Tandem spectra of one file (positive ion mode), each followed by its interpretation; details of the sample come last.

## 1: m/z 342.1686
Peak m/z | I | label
57.0708 | 14 | C4H9+
62.0609 | 16 | C2H8NO+
70.0659 | 10 | C4H8N+
86.0972 | 5 | C5H12N+
127.1122 | 12 | C8H15O+
145.1225 | 2 | 
155.0107 | 5 | C3H8O5P+
170.1543 | 5 | C10H20NO+
181.9702 | 7 | 
201.1491 | 100 | C11H21O3+
229.1544 | 3 | 
281.1151 | 3 | 
324.1597 | 2 | 
Call: Probably LPE 8:0, C13H28NO7P, as [M+H]+. Estimated probability 0.73. It comes off at 11.2 min.

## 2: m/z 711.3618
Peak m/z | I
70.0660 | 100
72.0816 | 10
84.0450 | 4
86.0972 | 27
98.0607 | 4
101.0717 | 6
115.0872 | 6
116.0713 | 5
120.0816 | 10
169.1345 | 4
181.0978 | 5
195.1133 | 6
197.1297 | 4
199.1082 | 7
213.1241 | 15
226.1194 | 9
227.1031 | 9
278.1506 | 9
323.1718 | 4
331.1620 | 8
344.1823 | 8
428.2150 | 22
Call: Fragments with one fitting formula: 120.0816 C8H10N+, 116.0713 C5H10NO2+, 115.0872 C5H11N2O+, 101.0717 C4H9N2O+, 86.0972 C5H12N+. Possible markers: 86.0972 (leucine or isoleucine immonium). It comes off at 11.1 min.

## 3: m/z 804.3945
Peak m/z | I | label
70.0661 | 59 | C4H8N+
72.0817 | 7 | C4H10N+
84.0453 | 3 | 
84.0816 | 18 | C5H10N+
86.0972 | 13 | C5H12N+
111.0851 | 3 | 
120.0815 | 6 | C8H10N+
132.0813 | 70 | C9H10N+
138.9900 | 3 | 
180.1944 | 4 | 
187.9839 | 3 | 
201.1394 | 89 | C13H17N2+
226.1198 | 4 | C10H16N3O3+
229.1343 | 49 | C14H17N2O+
257.1294 | 100 | C15H17N2O2+
294.0514 | 4 | 
302.7798 | 4 | 
354.1830 | 3 | 
483.2262 | 24 | C25H31N4O6+
582.2961 | 19 | 
617.4063 | 4 | 
804.3959 | 6 | C41H54N7O10+ (precursor)
Call: Tentative composition C41H54N7O10+. Estimated probability 0.51. It comes off at 11.1 min.

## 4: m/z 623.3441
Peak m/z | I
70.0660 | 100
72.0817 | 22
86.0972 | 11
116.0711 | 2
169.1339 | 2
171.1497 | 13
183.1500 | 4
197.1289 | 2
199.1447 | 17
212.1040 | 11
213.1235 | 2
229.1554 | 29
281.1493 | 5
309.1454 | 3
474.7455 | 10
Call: Fragments with one fitting formula: 171.1497 C9H19N2O+, 86.0972 C5H12N+. It comes off at 11.2 min.

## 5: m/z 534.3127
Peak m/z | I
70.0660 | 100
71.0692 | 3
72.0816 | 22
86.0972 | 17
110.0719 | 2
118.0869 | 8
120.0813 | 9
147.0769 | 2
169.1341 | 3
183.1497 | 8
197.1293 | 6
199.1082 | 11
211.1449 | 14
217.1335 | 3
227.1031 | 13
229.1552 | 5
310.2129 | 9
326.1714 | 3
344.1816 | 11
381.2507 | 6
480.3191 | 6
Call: Fragments with one fitting formula: 120.0813 C8H10N+, 118.0869 C5H12NO2+, 86.0972 C5H12N+. Possible markers: 86.0972 (leucine or isoleucine immonium). It comes off at 11.3 min.

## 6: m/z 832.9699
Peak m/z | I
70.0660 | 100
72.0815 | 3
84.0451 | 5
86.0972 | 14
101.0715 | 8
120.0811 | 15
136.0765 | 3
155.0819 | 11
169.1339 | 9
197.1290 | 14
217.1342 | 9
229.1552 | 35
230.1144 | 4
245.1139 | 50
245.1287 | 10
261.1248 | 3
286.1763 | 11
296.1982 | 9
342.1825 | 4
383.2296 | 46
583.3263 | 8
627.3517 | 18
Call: Fragments with one fitting formula: 169.1339 C9H17N2O+, 155.0819 C7H11N2O2+, 120.0811 C8H10N+, 101.0715 C4H9N2O+, 86.0972 C5H12N+. It comes off at 11.3 min.

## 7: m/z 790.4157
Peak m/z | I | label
70.0660 | 100 | C4H8N+
72.0817 | 9 | C4H10N+
84.0452 | 5 | C4H6NO+
84.0817 | 4 | C5H10N+
86.0972 | 18 | C5H12N+
120.0817 | 8 | C8H10N+
136.0765 | 6 | C8H10NO+
155.0821 | 19 | C7H11N2O2+
211.1445 | 7 | C11H19N2O2+
212.9218 | 4 | 
226.1198 | 7 | C10H16N3O3+
229.1553 | 47 | C11H21N2O3+
230.1140 | 4 | C9H16N3O4+
230.1597 | 5 | 
233.1293 | 8 | C13H17N2O2+
261.1236 | 6 | C14H17N2O3+
297.9315 | 4 | 
299.8242 | 4 | 
305.1596 | 3 | 
383.2287 | 24 | C17H35O9+
401.4862 | 4 | 
790.4206 | 7 | C41H56N7O9+ (precursor)
Call: [M+H]+ of C41H55N7O9; a weak lead is CCC(C)C(NC(=O)C1CCCN1C(=O)CNC(=O)C1CCCN1C(=O)C(Cc1ccccc1)NC(=O)C1CCCN1C(=O)C(N)Cc1ccc(O)cc1)C(=O)O or something close to it. Estimated probability 0.66. It comes off at 11.3 min.
Possible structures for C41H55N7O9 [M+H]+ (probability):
66% CCC(C)C(NC(=O)C1CCCN1C(=O)CNC(=O)C1CCCN1C(=O)C(Cc1ccccc1)NC(=O)C1CCCN1C(=O)C(N)Cc1ccc(O)cc1)C(=O)O
3% CC(C)CC(NC(=O)C1CCCN1C(=O)CNC(=O)C1CCCN1C(=O)C(Cc1ccccc1)NC(=O)C1CCCN1C(=O)C(N)Cc1ccc(O)cc1)C(=O)O (in silico)
31% none of these

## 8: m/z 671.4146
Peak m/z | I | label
70.0660 | 100 | C4H8N+
72.0816 | 14 | C4H10N+
86.0973 | 15 | C5H12N+
98.0607 | 11 | C5H8NO+
120.0814 | 27 | C8H10N+
126.0555 | 13 | C6H8NO2+
136.0758 | 3 | 
155.0819 | 3 | 
169.1337 | 4 | 
183.1497 | 4 | 
195.1132 | 7 | C10H15N2O2+
197.1291 | 3 | 
211.1453 | 2 | 
217.1344 | 19 | C13H17N2O+
229.1548 | 3 | 
245.1288 | 20 | C14H17N2O2+
263.1398 | 2 | 
279.1712 | 15 | C15H23N2O3+
342.1822 | 2 | 
360.1925 | 8 | C19H26N3O4+
376.2247 | 16 | C20H30N3O4+
473.2773 | 93 | C25H37N4O5+
Call: [M+H]+ of C35H54N6O7; a weak lead is CC(C)CC(NC(=O)C(Cc1ccccc1)NC(=O)C1CCCN1C(=O)C1CCCN1C(=O)C(NC(=O)C(N)C(C)C)C(C)C)C(=O)O or something close to it. Class: Polypeptides. Estimated probability 0.60. It comes off at 11.3 min.
Possible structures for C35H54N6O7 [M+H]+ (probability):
60% CC(C)CC(NC(=O)C(Cc1ccccc1)NC(=O)C1CCCN1C(=O)C1CCCN1C(=O)C(NC(=O)C(N)C(C)C)C(C)C)C(=O)O
4% CCC(C)C(NC(=O)C(Cc1ccccc1)NC(=O)C1CCCN1C(=O)C1CCCN1C(=O)C(NC(=O)C(N)C(C)C)C(C)C)C(=O)O (in silico)
36% none of these

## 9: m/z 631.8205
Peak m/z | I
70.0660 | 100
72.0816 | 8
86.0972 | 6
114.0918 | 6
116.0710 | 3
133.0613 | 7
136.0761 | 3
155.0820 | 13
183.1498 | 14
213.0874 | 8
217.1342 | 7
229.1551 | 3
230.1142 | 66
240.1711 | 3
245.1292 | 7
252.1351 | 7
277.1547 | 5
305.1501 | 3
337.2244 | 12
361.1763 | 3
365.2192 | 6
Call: Fragments with one fitting formula: 155.0820 C7H11N2O2+, 114.0918 C6H12NO+, 86.0972 C5H12N+. It comes off at 11.2 min.

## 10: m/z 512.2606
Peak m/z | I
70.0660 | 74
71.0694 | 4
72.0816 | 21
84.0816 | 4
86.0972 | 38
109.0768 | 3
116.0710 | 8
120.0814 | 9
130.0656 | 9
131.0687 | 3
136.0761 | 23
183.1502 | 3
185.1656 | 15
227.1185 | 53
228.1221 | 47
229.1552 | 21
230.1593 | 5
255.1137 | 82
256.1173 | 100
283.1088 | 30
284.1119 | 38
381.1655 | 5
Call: Ion C27H35N4O6+, likely [M+H]+ of C27H34N4O6; structure open. What was isolated is the M+1 isotope of that ion. Estimated probability 0.78. It comes off at 11.2 min.

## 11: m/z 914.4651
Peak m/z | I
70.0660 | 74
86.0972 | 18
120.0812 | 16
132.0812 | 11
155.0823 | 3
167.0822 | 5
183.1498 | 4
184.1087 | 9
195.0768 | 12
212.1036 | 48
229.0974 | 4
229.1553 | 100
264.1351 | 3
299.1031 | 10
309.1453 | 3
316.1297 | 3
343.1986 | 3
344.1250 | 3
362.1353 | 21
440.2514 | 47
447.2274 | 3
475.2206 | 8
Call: Fragments with one fitting formula: 132.0812 C9H10N+, 120.0812 C8H10N+, 86.0972 C5H12N+. Possible markers: 120.0812 (phenylalanine immonium), 86.0972 (leucine or isoleucine immonium). It comes off at 11.3 min.

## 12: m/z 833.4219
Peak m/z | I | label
70.0660 | 100 | C4H8N+
71.0693 | 3 | 
84.0452 | 8 | C4H6NO+
86.0971 | 12 | C5H12N+
101.0716 | 7 | C4H9N2O+
120.0815 | 13 | C8H10N+
126.0556 | 4 | 
155.0819 | 13 | C7H11N2O2+
169.1340 | 7 | C9H17N2O+
183.1499 | 3 | 
197.1287 | 10 | C10H17N2O2+
209.0926 | 3 | 
217.1341 | 14 | C13H17N2O+
229.1553 | 37 | C11H21N2O3+
230.1138 | 3 | 
245.1138 | 35 | C10H17N2O5+
245.1285 | 8 | C14H17N2O2+
286.1768 | 11 | C13H24N3O4+
296.1974 | 3 | 
342.1817 | 7 | C19H24N3O3+
383.2294 | 30 | 
627.3515 | 8 | C32H47N6O7+
Call: Tentative composition C42H57N8O10+. Class: Carboxylic acids and derivatives. Estimated probability 0.58. It comes off at 11.3 min.

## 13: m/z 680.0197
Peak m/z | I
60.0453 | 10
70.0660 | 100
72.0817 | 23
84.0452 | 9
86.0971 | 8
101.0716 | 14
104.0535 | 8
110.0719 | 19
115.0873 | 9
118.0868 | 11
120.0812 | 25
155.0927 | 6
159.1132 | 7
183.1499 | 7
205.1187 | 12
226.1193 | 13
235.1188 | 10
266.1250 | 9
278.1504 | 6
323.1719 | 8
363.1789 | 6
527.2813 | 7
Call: Fragments with one fitting formula: 159.1132 C7H15N2O2+, 120.0812 C8H10N+, 118.0868 C5H12NO2+, 115.0873 C5H11N2O+, 110.0719 C5H8N3+, 101.0716 C4H9N2O+, 86.0971 C5H12N+, 84.0452 C4H6NO+. Possible markers: 120.0812 (phenylalanine immonium), 110.0719 (histidine immonium). It comes off at 11.1 min.

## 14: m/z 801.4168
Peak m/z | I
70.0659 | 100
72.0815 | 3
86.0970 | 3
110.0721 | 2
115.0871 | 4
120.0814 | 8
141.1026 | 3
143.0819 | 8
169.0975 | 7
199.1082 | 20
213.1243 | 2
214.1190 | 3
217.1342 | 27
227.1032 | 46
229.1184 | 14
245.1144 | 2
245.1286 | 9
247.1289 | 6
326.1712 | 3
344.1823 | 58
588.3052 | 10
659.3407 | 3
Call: Fragments with one fitting formula: 169.0975 C8H13N2O2+, 143.0819 C6H11N2O2+, 120.0814 C8H10N+. It comes off at 11.2 min.

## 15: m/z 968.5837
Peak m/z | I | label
70.0660 | 39 | C4H8N+
72.0816 | 18 | C4H10N+
120.0812 | 10 | C8H10N+
169.1340 | 10 | C9H17N2O+
197.1292 | 11 | C10H17N2O2+
199.1082 | 11 | C9H15N2O3+
245.1289 | 6 | C14H17N2O2+
279.1708 | 10 | C15H23N2O3+
280.1662 | 4 | C14H22N3O3+
296.1973 | 4 | 
298.1767 | 13 | C14H24N3O4+
312.8974 | 3 | 
376.2249 | 5 | 
397.2455 | 18 | 
473.2773 | 100 | 
478.3033 | 4 | 
496.3131 | 22 | C23H46NO10+
568.1274 | 3 | 
572.3474 | 5 | 
593.3674 | 3 | 
732.8057 | 3 | 
968.5842 | 5 | C49H78N9O11+ (precursor)
Call: [M+H]+ of C49H77N9O11; a weak lead is CC(C)CC(NC(=O)C(Cc1ccccc1)NC(=O)C1CCCN1C(=O)C1CCCN1C(=O)C(NC(=O)C(NC(=O)C(NC(=O)C1CCCN1C(=O)C(N)C(C)O)C(C)C)C(C)C)C(C)C)C(=O)O or something close to it. Class: Polypeptides. Estimated probability 0.50. It comes off at 11.1 min.
Possible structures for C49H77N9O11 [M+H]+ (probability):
29% CC(C)CC(NC(=O)C(Cc1ccccc1)NC(=O)C1CCCN1C(=O)C1CCCN1C(=O)C(NC(=O)C(NC(=O)C(NC(=O)C1CCCN1C(=O)C(N)C(C)O)C(C)C)C(C)C)C(C)C)C(=O)O
71% none of these

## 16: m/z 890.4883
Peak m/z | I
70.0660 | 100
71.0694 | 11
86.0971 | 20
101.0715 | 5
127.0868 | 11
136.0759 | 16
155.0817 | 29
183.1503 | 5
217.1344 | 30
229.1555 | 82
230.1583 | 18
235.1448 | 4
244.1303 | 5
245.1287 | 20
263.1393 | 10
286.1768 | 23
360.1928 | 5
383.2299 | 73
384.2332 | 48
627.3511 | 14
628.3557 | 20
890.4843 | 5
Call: [M+H]+ of C46H64N8O10; a weak lead is CCC(C)C(NC(=O)C1CCCN1C(=O)CNC(=O)C1CCCN1C(=O)C(Cc1ccccc1)NC(=O)C1CCCN1C(=O)C(Cc1ccc(O)cc1)NC(=O)C(N)C(C)C)C(=O)O or something close to it. Class: Carboxylic acids and derivatives. What was isolated is the M+1 isotope of that ion. Estimated probability 0.51. It comes off at 11.1 min.

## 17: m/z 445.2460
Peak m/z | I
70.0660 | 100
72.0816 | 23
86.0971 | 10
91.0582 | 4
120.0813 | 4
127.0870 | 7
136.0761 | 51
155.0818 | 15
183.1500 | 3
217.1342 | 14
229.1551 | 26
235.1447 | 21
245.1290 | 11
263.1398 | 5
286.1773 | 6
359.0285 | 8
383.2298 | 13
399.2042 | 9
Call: Fragments with one fitting formula: 155.0818 C7H11N2O2+, 136.0761 C8H10NO+, 127.0870 C6H11N2O+, 86.0971 C5H12N+. Possible markers: 136.0761 (tyrosine immonium). It comes off at 11.1 min.

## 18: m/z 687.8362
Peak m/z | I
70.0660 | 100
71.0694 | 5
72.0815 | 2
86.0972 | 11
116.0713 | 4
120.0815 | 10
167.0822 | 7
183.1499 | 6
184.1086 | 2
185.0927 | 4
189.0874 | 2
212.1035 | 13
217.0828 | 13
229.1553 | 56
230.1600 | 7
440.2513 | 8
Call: Fragments with one fitting formula: 167.0822 C8H11N2O2+, 120.0815 C8H10N+, 86.0972 C5H12N+. It comes off at 11.1 min.

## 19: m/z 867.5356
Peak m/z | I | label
70.0660 | 66 | C4H8N+
72.0815 | 4 | C4H10N+
98.0607 | 5 | C5H8NO+
120.0814 | 22 | C8H10N+
126.0558 | 6 | C6H8NO2+
169.1341 | 28 | C9H17N2O+
195.1133 | 6 | C10H15N2O2+
197.1292 | 55 | C10H17N2O2+
201.9361 | 4 | 
217.1339 | 25 | C13H17N2O+
245.1292 | 14 | C14H17N2O2+
279.1713 | 7 | C15H23N2O3+
296.1982 | 25 | C15H26N3O3+
360.1915 | 7 | 
376.2235 | 17 | 
395.2663 | 7 | 
473.2769 | 100 | 
480.4994 | 3 | 
561.1900 | 4 | 
618.6537 | 4 | 
636.4858 | 3 | 
867.5331 | 5 | C45H71N8O9+ (precursor)
Call: Ion C45H71N8O9+, likely [M+H]+ of C45H70N8O9; structure open. Estimated probability 0.86. It comes off at 11.1 min.

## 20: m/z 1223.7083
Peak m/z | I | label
120.0815 | 42 | C8H10N+
197.1293 | 10 | C10H17N2O2+
199.1446 | 9 | C10H19N2O2+
217.1342 | 27 | C13H17N2O+
245.1291 | 34 | C14H17N2O2+
342.1817 | 62 | C19H24N3O3+
358.2131 | 10 | C20H28N3O3+
417.2702 | 7 | C15H33N10O4+
427.2721 | 9 | C24H35N4O3+
455.2659 | 50 | 
472.2928 | 13 | 
554.3370 | 10 | 
583.3265 | 62 | 
706.6687 | 8 | 
752.4708 | 11 | 
781.4571 | 25 | 
804.3572 | 8 | 
847.0199 | 8 | 
880.5306 | 73 | 
926.4999 | 100 | 
1025.5714 | 8 | 
1223.7162 | 43 | C60H95N12O15+ (precursor)
Call: Tentative composition C60H95N12O15+. Estimated probability 0.59. It comes off at 11.3 min.

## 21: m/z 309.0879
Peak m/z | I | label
128.0531 | 2 | 
146.0602 | 2 | 
172.0434 | 4 | 
174.0377 | 3 | 
206.0844 | 5 | 
263.0822 | 100 | C16H11N2O2+ (CH2O2 lost)
281.0927 | 31 | C16H13N2O3+ (CO lost)
309.0878 | 69 | C17H13N2O4+ (precursor)
Call: Likely Flazin, O=C(O)c1cc2c([nH]c3ccccc32)c(-c2ccc(CO)o2)n1 (C17H12N2O4, [M+H]+). Estimated probability 0.76. It comes off at 11.2 min.
Possible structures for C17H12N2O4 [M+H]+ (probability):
76% Flazin, O=C(O)c1cc2c([nH]c3ccccc32)c(-c2ccc(CO)o2)n1
24% none of these

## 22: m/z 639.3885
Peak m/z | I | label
70.0660 | 94 | C4H8N+
72.0816 | 35 | C4H10N+
86.0972 | 20 | C5H12N+
98.0608 | 18 | C5H8NO+
120.0814 | 100 | C8H10N+
126.0555 | 20 | C6H8NO2+
132.0811 | 27 | C9H10N+
167.1185 | 16 | C9H15N2O+
171.1501 | 20 | C9H19N2O+
195.1135 | 30 | C10H15N2O2+
199.1445 | 29 | C10H19N2O2+
201.1394 | 28 | C13H17N2+
212.1403 | 15 | C10H18N3O2+
217.1340 | 13 | C13H17N2O+
229.1343 | 19 | C14H17N2O+
244.1298 | 13 | C10H18N3O4+
245.1296 | 14 | C14H17N2O2+
257.1292 | 19 | C15H17N2O2+
314.1866 | 17 | C18H24N3O2+
342.1822 | 82 | C19H24N3O3+
441.2503 | 20 | C24H33N4O4+
540.3190 | 15 | C29H42N5O5+ (C5H9NO lost)
Call: Tentative composition C34H51N6O6+. Estimated probability 0.51. It comes off at 11.2 min.
Possible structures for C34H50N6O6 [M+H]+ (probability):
10% CC(C)C1NC(=O)C(Cc2ccccc2)NC(=O)C2CCCN2C(=O)C2CCCN2C(=O)C(C(C)C)NC(=O)C(C(C)C)NC1=O (in silico)
90% none of these

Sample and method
Organism or sample type: Yokenella regensburgei
Instrument: Q Exactive
Study design: Soil bacterial isolates from a citizen-science antibiotic discovery project were grown and extracted for LC-MS/MS. The dataset was used to mine non-ribosomal peptides by matching spectra to genomes. Runs are one per strain plus blanks or controls, with no treatment groups.
Preparation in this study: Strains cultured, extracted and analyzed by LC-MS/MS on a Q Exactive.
This injection: strain: BAC068
Title: Tiny Earth JGI strains Batch 1
